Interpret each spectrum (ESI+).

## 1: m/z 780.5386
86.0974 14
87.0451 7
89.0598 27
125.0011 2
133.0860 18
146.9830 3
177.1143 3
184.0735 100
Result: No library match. Formula: undetermined. Low-mass fragments fit 89.0598 C4H9O2+, 87.0451 C4H7O2+, 86.0974 C5H12N+. Possible markers: 89.0598 (polyethylene glycol unit). Retention time: 217 s.

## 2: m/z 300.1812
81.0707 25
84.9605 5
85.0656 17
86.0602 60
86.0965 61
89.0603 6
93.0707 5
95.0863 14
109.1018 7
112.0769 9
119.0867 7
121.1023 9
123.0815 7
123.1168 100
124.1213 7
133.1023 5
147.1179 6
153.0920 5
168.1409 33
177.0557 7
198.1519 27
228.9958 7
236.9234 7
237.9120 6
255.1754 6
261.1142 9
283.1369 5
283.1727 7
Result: The ion is C15H26NO5+. This scan alone may not settle the call. (p = 0.97). Retention time: 217 s.
Fragment ions: 81.0707: C6H9+; 85.0656: C5H9O+; 86.0602: C4H8NO+; 86.0965: C5H12N+; 89.0603: C4H9O2+; 93.0707: C7H9+; 95.0863: C7H11+; 109.1018: C8H13+ (C7H13NO5 lost); 123.0815: C8H11O+ (C7H15NO4 lost); 123.1168: C9H15+ (C6H11NO5 lost); 147.1179: C11H15+ (C4H11NO5 lost); 153.0920: C9H13O2+ (C6H13NO3 lost)

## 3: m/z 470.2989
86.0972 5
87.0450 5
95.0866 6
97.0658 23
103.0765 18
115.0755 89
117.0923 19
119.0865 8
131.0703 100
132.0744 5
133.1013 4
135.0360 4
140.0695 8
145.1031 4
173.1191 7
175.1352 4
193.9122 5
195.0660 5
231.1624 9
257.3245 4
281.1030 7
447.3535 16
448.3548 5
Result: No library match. Formula: undetermined. Low-mass fragments fit 119.0865 C9H11+, 97.0658 C6H9O+. Retention time: 218 s.

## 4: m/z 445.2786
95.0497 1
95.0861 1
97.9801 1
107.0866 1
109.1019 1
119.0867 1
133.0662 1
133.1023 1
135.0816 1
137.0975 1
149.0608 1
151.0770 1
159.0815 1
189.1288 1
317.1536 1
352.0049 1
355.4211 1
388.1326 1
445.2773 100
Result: The ion is C21H42NaO8+. This ion alone may not settle the call. Retention time: 218 s.

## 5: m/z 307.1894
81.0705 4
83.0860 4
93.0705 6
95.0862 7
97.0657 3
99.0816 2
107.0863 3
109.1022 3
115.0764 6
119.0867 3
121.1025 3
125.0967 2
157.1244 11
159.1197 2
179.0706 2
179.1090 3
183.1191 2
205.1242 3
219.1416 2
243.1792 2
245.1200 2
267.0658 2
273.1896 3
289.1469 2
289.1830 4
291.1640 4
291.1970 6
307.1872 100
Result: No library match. Formula: undetermined. Low-mass fragments fit 125.0967 C8H13O+, 115.0764 C6H11O2+, 109.1022 C8H13+, 107.0863 C8H11+, 97.0657 C6H9O+, 95.0862 C7H11+, 93.0705 C7H9+, 83.0860 C6H11+, 81.0705 C6H9+. Retention time: 219 s.

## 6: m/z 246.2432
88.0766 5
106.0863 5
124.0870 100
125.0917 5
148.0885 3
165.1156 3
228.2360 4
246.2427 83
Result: The ion is C14H32NO2+. Retention time: 220 s.

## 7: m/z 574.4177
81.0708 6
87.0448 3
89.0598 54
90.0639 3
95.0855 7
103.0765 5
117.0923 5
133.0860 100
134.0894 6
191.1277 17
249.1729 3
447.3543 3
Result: Ion C27H60NO11+, likely [M+NH4]+ of C27H56O11; structure open. (p = 0.89). Retention time: 221 s.
Candidates for C27H56O11 [M+NH4]+, with the chance of each: 0.14 CC(CO)OCC(C)OCC(C)OCC(C)OCC(C)OCC(C)OCC(C)OCCOCCOCCO (in silico); 0.86 something else
Fragment ions: 81.0708: C6H9+; 89.0598: C4H9O2+; 95.0855: C7H11+; 133.0860: C6H13O3+; 191.1277: C9H19O4+

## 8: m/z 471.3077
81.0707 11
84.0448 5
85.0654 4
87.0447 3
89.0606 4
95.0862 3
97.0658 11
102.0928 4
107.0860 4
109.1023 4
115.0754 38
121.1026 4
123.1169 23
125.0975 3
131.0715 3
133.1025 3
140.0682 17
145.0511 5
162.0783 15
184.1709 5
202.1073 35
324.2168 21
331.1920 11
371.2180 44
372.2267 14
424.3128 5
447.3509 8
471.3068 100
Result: Ion formula probably C24H43N2O7+. This scan alone may not settle the call. (p = 0.81). Retention time: 221 s.
Fragment ions: 81.0707: C6H9+; 84.0448: C4H6NO+; 85.0654: C5H9O+; 87.0447: C4H7O2+; 95.0862: C7H11+; 97.0658: C6H9O+; 107.0860: C8H11+; 115.0754: C6H11O2+; 123.1169: C9H15+; 162.0783: C9H10N2O+•; 202.1073: C9H16NO4+; 324.2168: C18H30NO4+ (C6H13NO3 lost); 371.2180: C18H31N2O6+ (C6H12O lost); 372.2267: C18H32N2O6+•; 471.3068: C24H43N2O7+ precursor

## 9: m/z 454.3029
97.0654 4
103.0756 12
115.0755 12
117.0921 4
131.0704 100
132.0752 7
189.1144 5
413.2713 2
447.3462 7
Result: Ion formula probably C21H44NO9+. (p = 0.66). Retention time: 222 s.
Fragment ions: 103.0756: C5H11O2+; 115.0755: C6H11O2+; 131.0704: C6H11O3+

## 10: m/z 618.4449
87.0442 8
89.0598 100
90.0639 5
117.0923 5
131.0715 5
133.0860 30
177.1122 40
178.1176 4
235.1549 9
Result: Ion C29H64NO12+, likely [M+NH4]+ of C29H60O12; structure open. (p = 0.89). Retention time: 224 s.
Candidates for C29H60O12 [M+NH4]+, with the chance of each: 0.10 CC(CO)OCC(C)OCC(C)OCC(C)OCC(C)OCC(C)OCC(C)OCCOCCOCCOCCO (in silico); 0.90 something else
Fragment ions: 87.0442: C4H7O2+; 89.0598: C4H9O2+; 133.0860: C6H13O3+; 177.1122: C8H17O4+; 235.1549: C11H23O5+

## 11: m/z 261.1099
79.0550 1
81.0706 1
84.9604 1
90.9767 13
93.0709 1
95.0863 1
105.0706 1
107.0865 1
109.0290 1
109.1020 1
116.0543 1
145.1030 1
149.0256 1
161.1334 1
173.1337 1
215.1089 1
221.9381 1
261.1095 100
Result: Ion formula probably C13H18NaO4+. This ion alone may not settle the call. Retention time: 224 s.

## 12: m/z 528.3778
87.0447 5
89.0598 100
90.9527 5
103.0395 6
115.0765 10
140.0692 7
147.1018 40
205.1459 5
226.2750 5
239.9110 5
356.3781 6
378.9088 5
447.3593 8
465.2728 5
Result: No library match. Formula: undetermined. Low-mass fragments fit 103.0395 C4H7O3+, 89.0598 C4H9O2+. Possible markers: 89.0598 (polyethylene glycol unit). Retention time: 225 s.

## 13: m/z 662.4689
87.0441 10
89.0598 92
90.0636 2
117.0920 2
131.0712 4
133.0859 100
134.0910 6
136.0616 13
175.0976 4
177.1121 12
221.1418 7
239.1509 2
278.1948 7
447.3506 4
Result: Ion C31H68NO13+, likely [M+NH4]+ of C31H64O13; structure open. (p = 0.74). Retention time: 226 s.
Candidates for C31H64O13 [M+NH4]+, with the chance of each: 0.19 CCCCCCCOCCOCCOCCOCCOCCOCCOCCOCCOCCOCCOCCOCCO; 0.07 CC(CO)OCC(C)OCC(C)OCC(C)OCC(C)OCC(C)OCC(C)OCCOCCOCCOCCOCCO (in silico); 0.74 something else
Fragment ions: 87.0441: C4H7O2+; 89.0598: C4H9O2+; 131.0712: C6H11O3+; 133.0859: C6H13O3+; 177.1121: C8H17O4+; 278.1948: C13H28NO5+

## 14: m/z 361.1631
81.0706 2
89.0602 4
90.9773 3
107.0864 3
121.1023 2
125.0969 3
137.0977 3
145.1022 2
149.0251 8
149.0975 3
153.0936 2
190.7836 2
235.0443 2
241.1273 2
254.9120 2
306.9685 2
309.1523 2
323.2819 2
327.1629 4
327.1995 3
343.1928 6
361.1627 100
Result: Ion formula probably C20H25O6+. This scan alone may not settle the call. Retention time: 226 s.

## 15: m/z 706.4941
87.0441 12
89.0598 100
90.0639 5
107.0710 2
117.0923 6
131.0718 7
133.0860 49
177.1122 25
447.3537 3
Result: Ion C33H72NO14+, likely [M+NH4]+ of C33H68O14; structure open. (p = 0.77). Retention time: 227 s.
Candidates for C33H68O14 [M+NH4]+, with the chance of each: 0.20 CCCCCCCOCCOCCOCCOCCOCCOCCOCCOCCOCCOCCOCCOCCOCCO (in silico); 0.80 something else
Fragment ions: 87.0441: C4H7O2+; 89.0598: C4H9O2+; 133.0860: C6H13O3+; 177.1122: C8H17O4+

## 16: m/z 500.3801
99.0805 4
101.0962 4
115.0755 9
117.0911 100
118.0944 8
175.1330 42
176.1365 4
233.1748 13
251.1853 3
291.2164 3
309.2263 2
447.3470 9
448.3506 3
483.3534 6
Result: Likely PPG (8), CC(O)COC(C)COC(C)COC(C)COC(C)COC(C)COC(C)COC(C)CO (C24H50O9, [M+NH4]+). (p = 0.77). Retention time: 229 s.
Candidates for C24H50O9 [M+NH4]+, with the chance of each: 0.77 PPG (8), CC(O)COC(C)COC(C)COC(C)COC(C)COC(C)COC(C)COC(C)CO; 0.05 OCCCOCCCOCCCOCCCOCCCOCCCOCCCOCCCO; 0.04 CC(O)COC(C)COC(C)COC(C)COCC(C)OCC(C)OCC(C)OCC(C)O; 0.14 something else
Fragment ions: 99.0805: C6H11O+; 115.0755: C6H11O2+; 117.0911: C6H13O2+; 175.1330: C9H19O3+; 233.1748: C12H25O4+; 483.3534: C24H51O9+ (NH3 lost)

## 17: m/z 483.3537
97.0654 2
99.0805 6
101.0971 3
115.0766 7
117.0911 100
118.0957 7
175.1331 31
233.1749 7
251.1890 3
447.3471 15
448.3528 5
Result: Tentatively PPG (8), CC(O)COC(C)COC(C)COC(C)COC(C)COC(C)COC(C)COC(C)CO (C24H50O9, [M+H]+). (p = 0.62). Retention time: 229 s.
Candidates for C24H50O9 [M+H]+, with the chance of each: 0.62 PPG (8), CC(O)COC(C)COC(C)COC(C)COC(C)COC(C)COC(C)COC(C)CO; 0.06 CC(O)COC(C)COC(C)COC(C)COCC(C)OCC(C)OCC(C)OCC(C)O; 0.06 OCCCOCCCOCCCOCCCOCCCOCCCOCCCOCCCO; 0.26 something else
Fragment ions: 99.0805: C6H11O+; 117.0911: C6H13O2+; 175.1331: C9H19O3+; 233.1749: C12H25O4+

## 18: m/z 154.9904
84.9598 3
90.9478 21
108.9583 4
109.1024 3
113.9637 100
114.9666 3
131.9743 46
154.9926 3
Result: Likely inorganic or metal-containing ion. (p = 0.80). Retention time: 229 s.

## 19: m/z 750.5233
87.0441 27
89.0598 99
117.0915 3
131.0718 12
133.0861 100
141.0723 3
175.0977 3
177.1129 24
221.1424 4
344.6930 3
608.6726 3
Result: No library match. Formula: undetermined. Low-mass fragments fit 89.0598 C4H9O2+, 87.0441 C4H7O2+. Possible markers: 89.0598 (polyethylene glycol unit). Retention time: 229 s.

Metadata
Organism: Zea mays
Mass spectrometer: Q-Exactive
Preparation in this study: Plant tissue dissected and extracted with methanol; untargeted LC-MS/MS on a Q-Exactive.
Material: corn plant tissue
Extract: methanol
Treatment: untreated control
Data set: Corn-Bacillus Interaction V
Keywords: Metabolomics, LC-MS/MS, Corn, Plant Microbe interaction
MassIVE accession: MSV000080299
